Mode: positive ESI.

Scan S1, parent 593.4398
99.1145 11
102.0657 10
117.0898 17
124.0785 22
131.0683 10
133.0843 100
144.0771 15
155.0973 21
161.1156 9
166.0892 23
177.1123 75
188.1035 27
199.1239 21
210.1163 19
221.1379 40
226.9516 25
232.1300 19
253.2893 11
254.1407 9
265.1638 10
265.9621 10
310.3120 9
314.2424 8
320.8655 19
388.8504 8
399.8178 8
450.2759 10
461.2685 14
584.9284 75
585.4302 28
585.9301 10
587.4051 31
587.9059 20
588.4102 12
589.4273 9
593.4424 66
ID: Low-mass fragments fit 99.1145 C7H15+. It comes off at 14.4 min.

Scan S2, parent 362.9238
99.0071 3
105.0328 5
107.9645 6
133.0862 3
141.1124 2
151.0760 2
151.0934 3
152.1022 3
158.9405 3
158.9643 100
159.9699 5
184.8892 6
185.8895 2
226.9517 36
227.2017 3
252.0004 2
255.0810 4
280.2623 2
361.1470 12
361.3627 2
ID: Reads as salt cluster ion (C5HO6F6Na4+). Confidence 0.96. It comes off at 14.4 min.

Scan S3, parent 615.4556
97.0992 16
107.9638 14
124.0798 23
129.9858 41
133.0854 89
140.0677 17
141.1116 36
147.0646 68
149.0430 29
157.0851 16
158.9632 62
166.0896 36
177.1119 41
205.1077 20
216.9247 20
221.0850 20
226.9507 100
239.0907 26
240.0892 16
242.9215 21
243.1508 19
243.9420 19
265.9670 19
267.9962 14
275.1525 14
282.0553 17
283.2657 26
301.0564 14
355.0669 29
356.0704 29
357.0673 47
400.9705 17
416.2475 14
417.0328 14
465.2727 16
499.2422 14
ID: Low-mass fragments fit 97.0992 C7H13+. It comes off at 14.4 min.

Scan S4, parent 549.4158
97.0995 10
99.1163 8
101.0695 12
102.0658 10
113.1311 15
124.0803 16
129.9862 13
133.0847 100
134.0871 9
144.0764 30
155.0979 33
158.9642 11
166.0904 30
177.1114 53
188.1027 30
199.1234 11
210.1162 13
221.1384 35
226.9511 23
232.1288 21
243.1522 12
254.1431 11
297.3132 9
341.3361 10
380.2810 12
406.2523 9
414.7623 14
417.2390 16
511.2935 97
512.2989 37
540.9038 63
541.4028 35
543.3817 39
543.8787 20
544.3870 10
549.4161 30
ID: Low-mass fragments fit 113.1311 C8H17+, 101.0695 C4H9N2O+, 99.1163 C7H15+, 97.0995 C7H13+. It comes off at 14.4 min.

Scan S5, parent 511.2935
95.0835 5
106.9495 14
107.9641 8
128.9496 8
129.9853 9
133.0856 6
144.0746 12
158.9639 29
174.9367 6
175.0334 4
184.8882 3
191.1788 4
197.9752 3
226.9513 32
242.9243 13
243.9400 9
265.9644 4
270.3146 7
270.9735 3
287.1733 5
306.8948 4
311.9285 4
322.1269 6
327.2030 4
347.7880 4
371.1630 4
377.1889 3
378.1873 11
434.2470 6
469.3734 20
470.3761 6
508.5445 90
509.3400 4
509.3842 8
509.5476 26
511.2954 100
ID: Composition C29H45NaO4P+; not identified further. Another ion of the same compound would help confirm this. Some main peaks are unassigned, so the spectrum may be mixed. It comes off at 14.4 min.

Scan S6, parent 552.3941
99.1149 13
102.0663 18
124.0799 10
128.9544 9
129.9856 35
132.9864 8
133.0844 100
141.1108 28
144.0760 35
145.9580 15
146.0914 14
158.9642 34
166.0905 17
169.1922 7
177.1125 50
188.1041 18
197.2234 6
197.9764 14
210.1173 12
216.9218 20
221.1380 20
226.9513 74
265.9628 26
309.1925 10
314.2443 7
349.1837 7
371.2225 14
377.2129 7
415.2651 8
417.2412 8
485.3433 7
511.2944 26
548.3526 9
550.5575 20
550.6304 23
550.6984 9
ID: Low-mass fragments fit 169.1922 C12H25+, 99.1149 C7H15+. It comes off at 14.5 min.

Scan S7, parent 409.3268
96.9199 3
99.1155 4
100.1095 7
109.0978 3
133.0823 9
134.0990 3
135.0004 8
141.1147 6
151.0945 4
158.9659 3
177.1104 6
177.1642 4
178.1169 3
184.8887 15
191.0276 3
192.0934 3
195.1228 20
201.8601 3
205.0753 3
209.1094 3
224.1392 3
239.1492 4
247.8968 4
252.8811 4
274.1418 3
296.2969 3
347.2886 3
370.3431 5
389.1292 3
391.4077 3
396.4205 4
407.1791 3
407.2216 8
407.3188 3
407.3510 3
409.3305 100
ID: Low-mass fragments fit 100.1095 C6H14N+, 99.1155 C7H15+. It comes off at 14.5 min.

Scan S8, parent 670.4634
95.0835 8 C7H11+
97.0992 2
107.0838 3
109.0994 4
111.0428 10 C6H7O2+
119.0841 100 C9H11+
120.0875 11
123.1155 2
129.0535 10 C6H9O3+
133.0636 4
135.0790 18 C9H11O+
136.0827 2
137.1310 2
226.9510 6
239.2366 35 C16H31O+
240.2406 4
311.2942 2
367.2849 3
385.2943 24
386.2984 7
501.3574 4
519.3664 11 C31H51O6+
520.3708 5
653.4390 4
ID: Best ion formula, uncertain: C40H64NO7+. Confidence 0.70. It comes off at 15.0 min.

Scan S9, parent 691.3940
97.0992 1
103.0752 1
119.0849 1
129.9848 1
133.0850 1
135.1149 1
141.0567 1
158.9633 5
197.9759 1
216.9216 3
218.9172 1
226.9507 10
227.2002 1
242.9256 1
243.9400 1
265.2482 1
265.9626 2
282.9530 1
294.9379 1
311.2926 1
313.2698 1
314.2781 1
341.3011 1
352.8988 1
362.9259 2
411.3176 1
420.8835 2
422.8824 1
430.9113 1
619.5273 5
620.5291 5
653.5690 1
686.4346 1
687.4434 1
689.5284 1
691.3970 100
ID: Low-mass fragments fit 119.0849 C9H11+, 97.0992 C7H13+. It comes off at 15.0 min.

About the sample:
Listed for the study as a whole: Xenorhabdus, Photorhabdus
Acquired on: impact
Preparation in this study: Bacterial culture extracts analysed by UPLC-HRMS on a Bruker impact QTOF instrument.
Project: Xenorhabdus Photorhabdus GoetheUni
